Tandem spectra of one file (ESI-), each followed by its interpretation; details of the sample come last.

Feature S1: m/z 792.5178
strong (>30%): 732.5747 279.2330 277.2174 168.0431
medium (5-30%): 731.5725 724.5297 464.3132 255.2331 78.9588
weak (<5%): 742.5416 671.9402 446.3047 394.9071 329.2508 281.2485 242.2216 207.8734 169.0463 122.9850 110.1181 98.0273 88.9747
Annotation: Ion formula C42H76NNaO9P-; adduct and structure open. Another ion of the same compound would help confirm this. The spectrum may be mixed. Elutes at 11.6 min. Energy setting: 30.

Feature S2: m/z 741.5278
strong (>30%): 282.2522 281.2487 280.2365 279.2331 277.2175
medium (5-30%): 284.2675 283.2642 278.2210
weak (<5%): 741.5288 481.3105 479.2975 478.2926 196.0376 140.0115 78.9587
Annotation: [M-H]- of PE 36:3, C41H76NO8P. The selected precursor is its M+1 isotope peak. The spectrum may be mixed. Elutes at 11.6 min. Energy setting: 30.

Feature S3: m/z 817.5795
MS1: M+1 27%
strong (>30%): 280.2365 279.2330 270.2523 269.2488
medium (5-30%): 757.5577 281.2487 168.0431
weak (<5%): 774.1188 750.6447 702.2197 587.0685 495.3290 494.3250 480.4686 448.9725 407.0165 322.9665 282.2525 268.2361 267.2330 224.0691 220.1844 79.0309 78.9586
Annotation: Ion formula probably C44H83NO10P-. Elutes at 11.6 min. Energy setting: 30.

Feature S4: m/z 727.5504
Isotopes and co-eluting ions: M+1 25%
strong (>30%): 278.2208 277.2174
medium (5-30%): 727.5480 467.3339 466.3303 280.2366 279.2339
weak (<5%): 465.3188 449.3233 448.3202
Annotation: Tentatively the lipid PE O-36:3 (C41H78NO7P, [M-H]-). The selected precursor is its M+1 isotope peak. Elutes at 11.6 min. Energy setting: 30.

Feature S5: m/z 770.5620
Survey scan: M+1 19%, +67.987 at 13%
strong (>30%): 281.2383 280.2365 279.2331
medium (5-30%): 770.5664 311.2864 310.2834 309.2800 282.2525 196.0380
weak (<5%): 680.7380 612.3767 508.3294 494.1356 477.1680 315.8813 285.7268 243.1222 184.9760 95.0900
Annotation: Ion formula probably C43H79NO8P-. The selected precursor is its M+2 isotope peak. Elutes at 11.6 min. Energy setting: 30.

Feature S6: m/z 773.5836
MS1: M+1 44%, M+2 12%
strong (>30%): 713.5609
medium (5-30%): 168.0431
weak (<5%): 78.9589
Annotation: Ion C42H82N2O8P-, likely [M+HCOO]- of C41H81N2O6P; structure open. Likely class: Sphingolipids. Elutes at 11.6 min. Energy setting: 30.

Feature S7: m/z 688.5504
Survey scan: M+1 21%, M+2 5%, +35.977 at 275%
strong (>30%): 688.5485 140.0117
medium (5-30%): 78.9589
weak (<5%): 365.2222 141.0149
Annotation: Likely the lipid PE-Cer 36:1;O2 (C38H77N2O6P, [M-H]-). The selected precursor is its M+1 isotope peak. Elutes at 11.6 min. Energy setting: 30.

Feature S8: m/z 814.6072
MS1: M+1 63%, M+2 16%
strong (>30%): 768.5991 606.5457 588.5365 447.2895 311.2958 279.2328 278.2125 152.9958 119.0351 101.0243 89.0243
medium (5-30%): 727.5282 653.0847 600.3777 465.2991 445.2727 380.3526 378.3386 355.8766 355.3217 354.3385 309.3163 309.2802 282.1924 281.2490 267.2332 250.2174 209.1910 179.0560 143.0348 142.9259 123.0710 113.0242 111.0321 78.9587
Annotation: Ion formula probably C45H84NO11-. Elutes at 11.6 min. Energy setting: 30.

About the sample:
Sample origin: Helicoverpa armigera
Instrument: Thermo Fusion Tribrid Orbitrap
Preparation in this study: Lipids extracted from whole larvae with MTBE/methanol/water (Matyash); reversed-phase UPLC, Orbitrap Fusion Tribrid, ESI positive and negative modes, MS1 120,000 resolution, data-dependent MS/MS.
Run details: treatment: artificial diet (control); method: negative mode; time: mid response (12-24 h); material: whole larvae; medium: artificial diet
Title: Metabolic and Lipidomic Trade-offs in Helicoverpa armigera: Dynamics Under Plant Protease Inhibitor-Induced Stress
Repository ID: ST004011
